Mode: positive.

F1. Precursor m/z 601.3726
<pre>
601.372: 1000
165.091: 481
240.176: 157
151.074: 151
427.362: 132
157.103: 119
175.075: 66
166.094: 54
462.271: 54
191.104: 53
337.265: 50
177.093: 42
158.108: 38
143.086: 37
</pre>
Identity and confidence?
Ion formula C33H54NaO8+; adduct and structure open. Another ion of the same compound would help confirm this. It comes off at 6.2 min.

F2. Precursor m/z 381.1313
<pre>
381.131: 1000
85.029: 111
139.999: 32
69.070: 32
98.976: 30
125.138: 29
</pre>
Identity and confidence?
Best ion formula, uncertain: C20H22NaO6+. It comes off at 6.4 min.
Fragment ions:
- 69.070: C5H9+
- 85.029: C4H5O2+
- 381.131: C20H22NaO6+ (precursor)

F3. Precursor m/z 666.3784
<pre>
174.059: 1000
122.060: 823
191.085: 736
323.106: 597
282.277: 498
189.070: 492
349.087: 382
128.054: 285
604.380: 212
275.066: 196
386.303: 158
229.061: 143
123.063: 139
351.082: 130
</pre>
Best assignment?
Best ion formula, uncertain: C34H56N3O8S+. It comes off at 6.5 min.
Fragment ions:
- 122.060: C7H8NO+
- 174.059: C7H12NO2S+
- 191.085: C7H15N2O2S+
- 229.061: C12H9N2O3+
- 275.066: C13H11N2O5+
- 386.303: C20H40N3O4+
- 604.380: C33H54N3O5S+ (loss of CH2O3)

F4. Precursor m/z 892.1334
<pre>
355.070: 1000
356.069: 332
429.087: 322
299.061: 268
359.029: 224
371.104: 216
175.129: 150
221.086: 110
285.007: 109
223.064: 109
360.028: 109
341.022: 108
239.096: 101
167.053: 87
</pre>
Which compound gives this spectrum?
Likely siloxane background ion. It comes off at 10.6 min.

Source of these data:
Sample origin: Acinonyx jubatus
Instrument: maXis
Sample metadata: health: healthy; treatment: original diet (Special Beef); material: feces; method: C18 positive ESI maXis
Title: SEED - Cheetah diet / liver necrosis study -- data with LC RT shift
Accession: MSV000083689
